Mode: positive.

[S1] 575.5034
**Major, >50%** 575.5022 [precursor]
**Moderate, 10-50%** 83.0851 [C6H11+],95.0850 [C7H11+],121.1011 [C9H13+]
**Minor, <10%** 69.0699 [C5H9+],109.1014 [C8H13+]
Annotation: Tentative composition C37H67O4+. Estimated probability 0.82. RT 20.1 min.

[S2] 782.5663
**Major, >50%** 184.0735 [C5H15NO4P+]
**Moderate, 10-50%** 86.0965 [C5H12N+],782.5652 [precursor]
**Minor, <10%** 220.1707 [C14H22NO+],577.5195 [C37H69O4+]
Annotation: Ion C44H81NO8P+, likely [M+H]+ of C44H80NO8P; structure open. Class: Glycerophospholipids. Estimated probability 0.82. RT 16.4 min.

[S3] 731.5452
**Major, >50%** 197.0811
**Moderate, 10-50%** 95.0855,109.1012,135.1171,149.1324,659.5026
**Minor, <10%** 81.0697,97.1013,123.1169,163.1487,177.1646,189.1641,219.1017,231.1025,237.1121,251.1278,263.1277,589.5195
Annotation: Formula candidates: C44H75O8+, score 0.68. The first would be C44H74O8 as [M+H]+. Under C44H75O8+: fragments: 659.5026 C44H67O4+, 589.5195 C38H69O4+, 263.1277 C15H19O4+, 237.1121 C13H17O4+, 231.1025 C14H15O3+, 197.0811 C10H13O4+, 177.1646 C13H21+, 163.1487 C12H19+, 149.1324 C11H17+, 135.1171 C10H15+, 123.1169 C9H15+, 109.1012 C8H13+, 95.0855 C7H11+, 81.0697 C6H9+. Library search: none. RT 15.4 min.

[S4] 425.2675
**Major, >50%** 169.0261 [C4H10O5P+],313.2733 [C19H37O3+]
**Moderate, 10-50%** 407.2550 [C20H40O6P+ (loss of H2O)]
**Minor, <10%** 85.1007 [C6H13+],95.0851 [C7H11+],187.0369 [C4H12O6P+]
Annotation: [M+H]+ of C20H41O7P; a weak lead is CCCCCCCCCCCCCCCC(=O)OCC(O)COP(=O)(O)OC or something close to it. Class: Glycerophospholipids. Estimated probability 0.66. RT 12.9 min.
Structure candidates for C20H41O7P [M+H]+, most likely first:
  CCCCCCCCCCCCCCCC(=O)OCC(O)COP(=O)(O)OC 0.66
  CCCCCCCCCCCCCCCC(=O)OC(CO)COP(=O)(O)OC (in silico) 0.04
  none of these 0.30

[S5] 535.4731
**Major, >50%** 535.4705 [precursor]
**Moderate, 10-50%** 81.0697 [C6H9+],95.0854 [C7H11+]
**Minor, <10%** 69.0695 [C5H9+],121.1014 [C9H13+]
Annotation: Tentative composition C34H63O4+. Estimated probability 0.59. RT 18.7 min.

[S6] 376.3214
**Major, >50%** 307.2508 [C19H33NO2+•]
**Moderate, 10-50%** 94.0652 [C6H8N+],233.2018,238.1799 [C14H24NO2+],321.2536
**Minor, <10%** 83.0855,280.2645 [C18H34NO+ (loss of C6H8O)]
Annotation: Tentative composition C24H42NO2+. Estimated probability 0.50. RT 19.9 min.
Structure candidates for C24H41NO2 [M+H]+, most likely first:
  12-hydroxy-N-phenyloctadecanamide, CCCCCCC(O)CCCCCCCCCCC(=O)Nc1ccccc1 0.11
  9-hydroxy-N-phenyloctadecanamide, CCCCCCCCCC(O)CCCCCCCC(=O)Nc1ccccc1 0.03
  none of these 0.86

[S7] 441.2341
**Major, >50%** 213.1232 [C10H17N2O3+]
**Moderate, 10-50%** 70.0645 [C4H8N+],116.0707 [C5H10NO2+]
**Minor, <10%** 186.1245,328.1858
Annotation: Ion C20H33N4O7+, likely [M+H]+ of C20H32N4O7; structure open. Class: Polypeptides. Estimated probability 0.89. RT 5.6 min.
Structure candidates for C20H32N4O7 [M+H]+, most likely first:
  CCC(C)C(NC(=O)C(N)CC(=O)O)C(=O)N1CCCC1C(=O)N1CCCC1C(=O)O (in silico) 0.04
  CC(C)CC(N)C(=O)NC(CC(=O)O)C(=O)N1CCCC1C(=O)N1CCCC1C(=O)O (in silico) 0.03
  CC(C)CC(NC(=O)C(N)CC(=O)O)C(=O)N1CCCC1C(=O)N1CCCC1C(=O)O (in silico) 0.03
  none of these 0.90

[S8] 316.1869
**Major, >50%** 116.0706 [C5H10NO2+],173.1288 [C8H17N2O2+]
**Moderate, 10-50%** 86.0965 [C5H12N+],201.1233 [C9H17N2O3+]
**Minor, <10%** 316.1850 [precursor]
Annotation: Ion C14H26N3O5+, likely [M+H]+ of C14H25N3O5; structure open. Class: Carboxylic acids and derivatives. Estimated probability 0.99. RT 3.9 min.
Structure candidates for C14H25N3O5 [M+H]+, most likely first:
  Ser-Ile-Pro, CCC(C)C(NC(=O)C(N)CO)C(=O)N1CCCC1C(=O)O 0.22
  Ser-Leu-Pro, CC(C)CC(NC(=O)C(N)CO)C(=O)N1CCCC1C(=O)O 0.17
  none of these 0.61

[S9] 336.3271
**Major, >50%** 81.0699 [C6H9+],95.0855 [C7H11+],319.2997 [C22H39O+ (loss of NH3)],336.3269 [precursor]
**Moderate, 10-50%** 69.0695 [C5H9+],83.0855 [C6H11+],97.1013 [C7H13+],100.0762 [C5H10NO+],109.1014 [C8H13+],114.0918 [C6H12NO+],121.1011 [C9H13+],123.1171 [C9H15+],135.1177 [C10H15+],301.2899 [C22H37+ (loss of H2O + NH3)]
**Minor, <10%** 86.0599 [C4H8NO+],137.1325 [C10H17+],149.1335 [C11H17+],170.1546 [C10H20NO+]
Annotation: Ion C22H42NO+, likely [M+H]+ of C22H41NO; structure open. Estimated probability 0.90. RT 17.8 min.

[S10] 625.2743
**Major, >50%** 299.2583 [C18H35O3+]
**Moderate, 10-50%** 98.9841 [H4O4P+],155.0105 [C3H8O5P+],623.0312
**Minor, <10%** 211.0371,234.9776 [C3H9O8P2+],247.0576 [C6H16O8P+],309.0134,607.2645 [C24H49O13P2+ (loss of H2O)],625.2734 [precursor]
Annotation: Ion C24H51O14P2+, likely [M+H]+ of C24H50O14P2; structure open. Class: Glycerophospholipids. Estimated probability 0.86. RT 10.7 min.
Structure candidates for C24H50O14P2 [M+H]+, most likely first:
  CCC(C)CCCCCCCCCCC(=O)OCC(O)COP(=O)(O)OCC(O)COP(=O)(O)OCC(O)CO (in silico) 0.09
  CCCCCCCCCCCCCCC(=O)OCC(O)COP(=O)(O)OCC(O)COP(=O)(O)OCC(O)CO (in silico) 0.05
  CC(C)CCCCCCCCCCCC(=O)OCC(O)COP(=O)(O)OCC(O)COP(=O)(O)OCC(O)CO (in silico) 0.04
  none of these 0.82

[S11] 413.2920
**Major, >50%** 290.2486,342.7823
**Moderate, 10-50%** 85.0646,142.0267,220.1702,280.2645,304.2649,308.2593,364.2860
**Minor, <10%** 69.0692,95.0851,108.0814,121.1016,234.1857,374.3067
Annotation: Low-mass fragments fit 121.1016 C9H13+, 95.0851 C7H11+. Formula: undetermined. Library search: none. RT 20.6 min.

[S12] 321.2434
**Major, >50%** 109.0650 [C7H9O+],321.2428 [precursor]
**Moderate, 10-50%** 81.0698 [C6H9+],95.0854 [C7H11+]
**Minor, <10%** 93.0699 [C7H9+],105.0701 [C8H9+],110.0682,121.0652 [C8H9O+],123.0806 [C8H11O+],135.0812 [C9H11O+],147.1166 [C11H15+],165.1286,289.2175 [C19H29O2+ (loss of CH4O)]
Annotation: Ion C20H33O3+, likely [M+H]+ of C20H32O3; structure open. Estimated probability 0.82. RT 16.8 min.

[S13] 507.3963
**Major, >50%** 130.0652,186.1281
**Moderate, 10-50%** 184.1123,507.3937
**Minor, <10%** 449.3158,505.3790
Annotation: Low-mass fragments fit 130.0652 C9H8N+. Formula candidates: C33H51N2O2+, score 0.32. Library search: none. RT 19.2 min.

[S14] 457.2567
**Major, >50%** 285.2423 [C17H33O3+]
**Moderate, 10-50%** 98.9840 [H4O4P+],155.0103 [C3H8O5P+]
**Minor, <10%** 71.0852,421.2339 [C20H38O7P+ (loss of 2 H2O)]
Annotation: A weak lead: LPG 14:0, C20H41O9P, [M+H]+. Estimated probability 0.52. RT 11.0 min.

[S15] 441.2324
**Major, >50%** 213.1235 [C10H17N2O3+]
**Moderate, 10-50%** 70.0647 [C4H8N+],116.0705 [C5H10NO2+]
**Minor, <10%** 155.1179,200.1400 [C9H18N3O2+]
Annotation: Ion C20H33N4O7+, likely [M+H]+ of C20H32N4O7; structure open. Class: Polypeptides. Estimated probability 0.89. RT 4.2 min.
Structure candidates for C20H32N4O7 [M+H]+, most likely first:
  CCC(C)C(NC(=O)C(N)CC(=O)O)C(=O)N1CCCC1C(=O)N1CCCC1C(=O)O (in silico) 0.04
  CC(C)CC(N)C(=O)NC(CC(=O)O)C(=O)N1CCCC1C(=O)N1CCCC1C(=O)O (in silico) 0.03
  CC(C)CC(NC(=O)C(N)CC(=O)O)C(=O)N1CCCC1C(=O)N1CCCC1C(=O)O (in silico) 0.03
  none of these 0.90

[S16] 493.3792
**Major, >50%** 130.0654 [C9H8N+],186.1280 [C13H16N+]
**Moderate, 10-50%** 493.3780 [precursor]
**Minor, <10%** 435.3024
Annotation: Tentative composition C32H49N2O2+. Estimated probability 0.59. RT 18.8 min.

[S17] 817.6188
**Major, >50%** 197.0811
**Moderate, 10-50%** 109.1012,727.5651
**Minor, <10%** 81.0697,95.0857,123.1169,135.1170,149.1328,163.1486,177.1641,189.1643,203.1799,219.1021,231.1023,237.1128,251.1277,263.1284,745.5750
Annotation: Low-mass fragments fit 163.1486 C12H19+, 149.1328 C11H17+, 135.1170 C10H15+, 123.1169 C9H15+, 109.1012 C8H13+, 95.0857 C7H11+, 81.0697 C6H9+. Formula: undetermined. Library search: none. RT 15.2 min.

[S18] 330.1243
**Major, >50%** 330.1237 [precursor]
**Moderate, 10-50%** 130.0652 [C9H8N+],157.0762 [C10H9N2+],258.1035 [C17H12N3+ (loss of C3H4O2)],284.1190 [C19H14N3+ (loss of CH2O2)]
**Minor, <10%** 145.0762 [C9H9N2+],185.0708 [C11H9N2O+],271.1109
Annotation: Tentative composition C20H16N3O2+. Estimated probability 0.70. RT 9.5 min.

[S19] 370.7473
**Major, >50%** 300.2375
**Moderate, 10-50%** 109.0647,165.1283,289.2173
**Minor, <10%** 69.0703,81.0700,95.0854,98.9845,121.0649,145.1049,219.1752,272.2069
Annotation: Low-mass fragments fit 165.1283 C11H17O+, 95.0854 C7H11+, 81.0700 C6H9+. Formula: undetermined. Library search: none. RT 16.9 min.

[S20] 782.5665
**Major, >50%** 184.0734
**Moderate, 10-50%** 146.9821 [C2H5NaO4P+],782.5641 [precursor]
**Minor, <10%** 86.0964 [C5H12N+],120.9658,577.5201,613.4933,621.4481,762.4662,780.4770
Annotation: Tentative composition C42H82NNaO8P+. Estimated probability 0.64. RT 16.9 min.

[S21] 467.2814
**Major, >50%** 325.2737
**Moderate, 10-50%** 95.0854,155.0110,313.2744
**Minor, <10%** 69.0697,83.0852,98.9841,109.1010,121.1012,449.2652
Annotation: Low-mass fragments fit 95.0854 C7H11+, 83.0852 C6H11+. Formula: undetermined. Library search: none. RT 12.2 min.

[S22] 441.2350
**Major, >50%** 213.1237 [C10H17N2O3+]
**Moderate, 10-50%** 70.0648 [C4H8N+],116.0703 [C5H10NO2+]
**Minor, <10%** 200.1396 [C9H18N3O2+]
Annotation: Ion C20H33N4O7+, likely [M+H]+ of C20H32N4O7; structure open. Class: Polypeptides. Estimated probability 0.89. RT 3.7 min.
Structure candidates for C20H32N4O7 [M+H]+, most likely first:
  CCC(C)C(NC(=O)C(N)CC(=O)O)C(=O)N1CCCC1C(=O)N1CCCC1C(=O)O (in silico) 0.04
  CC(C)CC(N)C(=O)NC(CC(=O)O)C(=O)N1CCCC1C(=O)N1CCCC1C(=O)O (in silico) 0.03
  CC(C)CC(NC(=O)C(N)CC(=O)O)C(=O)N1CCCC1C(=O)N1CCCC1C(=O)O (in silico) 0.03
  none of these 0.90

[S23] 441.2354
**Major, >50%** 213.1238 [C10H17N2O3+]
**Moderate, 10-50%** 70.0648 [C4H8N+],116.0707 [C5H10NO2+]
**Minor, <10%** 155.1185,200.1406
Annotation: Ion C20H33N4O7+, likely [M+H]+ of C20H32N4O7; structure open. Class: Polypeptides. Estimated probability 0.89. RT 4.9 min.
Structure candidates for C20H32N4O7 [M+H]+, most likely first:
  CCC(C)C(NC(=O)C(N)CC(=O)O)C(=O)N1CCCC1C(=O)N1CCCC1C(=O)O (in silico) 0.04
  CC(C)CC(N)C(=O)NC(CC(=O)O)C(=O)N1CCCC1C(=O)N1CCCC1C(=O)O (in silico) 0.03
  CC(C)CC(NC(=O)C(N)CC(=O)O)C(=O)N1CCCC1C(=O)N1CCCC1C(=O)O (in silico) 0.03
  none of these 0.90

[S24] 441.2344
**Major, >50%** 213.1235 [C10H17N2O3+]
**Moderate, 10-50%** 70.0645 [C4H8N+],116.0710 [C5H10NO2+]
**Minor, <10%** 200.1405 [C9H18N3O2+]
Annotation: Ion C20H33N4O7+, likely [M+H]+ of C20H32N4O7; structure open. Class: Polypeptides. Estimated probability 0.89. RT 3.0 min.
Structure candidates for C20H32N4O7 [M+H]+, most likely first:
  CCC(C)C(NC(=O)C(N)CC(=O)O)C(=O)N1CCCC1C(=O)N1CCCC1C(=O)O (in silico) 0.04
  CC(C)CC(N)C(=O)NC(CC(=O)O)C(=O)N1CCCC1C(=O)N1CCCC1C(=O)O (in silico) 0.03
  CC(C)CC(NC(=O)C(N)CC(=O)O)C(=O)N1CCCC1C(=O)N1CCCC1C(=O)O (in silico) 0.03
  none of these 0.90

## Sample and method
Source: Vibrio
Mass spectrometer: impact II
Extract: Wet
Medium: agar
Strain: Cn-5-10
Study: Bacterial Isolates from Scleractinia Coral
